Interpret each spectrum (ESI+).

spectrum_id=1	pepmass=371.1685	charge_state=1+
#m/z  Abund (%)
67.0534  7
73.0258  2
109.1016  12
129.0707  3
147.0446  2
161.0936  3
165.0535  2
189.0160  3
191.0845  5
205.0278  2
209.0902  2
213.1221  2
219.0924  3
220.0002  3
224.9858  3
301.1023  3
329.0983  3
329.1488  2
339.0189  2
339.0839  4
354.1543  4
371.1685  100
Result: Tentative composition C16H28NaO8+. Eluted at 3.8 min.

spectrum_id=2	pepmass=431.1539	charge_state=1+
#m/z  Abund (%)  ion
91.0402  1  C3H7O3+
123.0445  1
124.0411  1
181.0842  1  C8H14NaO3+
203.0505  1
204.0750  1
255.1200  18  C11H20NaO5+
256.1244  1
269.0730  1
269.1371  3  C12H22NaO5+
287.0555  3
297.1317  3  C13H22NaO6+
335.0574  1
339.0642  1
351.1385  1
357.1513  1  C15H26NaO8+ (C2H2O3 lost)
361.0768  1  C12H18NaO11+ (C5H10 lost)
362.0870  1
377.1036  1
395.1343  1
413.1379  1
431.1537  100  C17H28NaO11+ (precursor)
Result: Tentative composition C17H28NaO11+. (p = 0.77). Eluted at 3.9 min.

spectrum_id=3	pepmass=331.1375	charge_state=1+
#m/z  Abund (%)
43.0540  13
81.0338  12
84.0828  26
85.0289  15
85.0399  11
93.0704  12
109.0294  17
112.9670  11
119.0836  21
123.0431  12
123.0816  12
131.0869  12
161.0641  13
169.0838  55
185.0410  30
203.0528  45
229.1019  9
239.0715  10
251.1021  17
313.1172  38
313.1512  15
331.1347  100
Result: Precursor loses C6H10O5 to 169.0838. By mass alone: 123.0816 C8H11O+, 109.0294 C6H5O2+, 93.0704 C7H9+, 85.0399 C3H5N2O+, 85.0289 C4H5O2+, 43.0540 C3H7+. Eluted at 4.0 min.

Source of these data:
Method: positive ESI, C18, iterative data-dependent MS/MS, collision energy 20 eV
Run type: pooled QC
Study: Apple Fruit Methanolic Extraction of Metabolites - Data Dependent LC-MSMS
Tags: apple, methanol, fruit, food, metabolomics
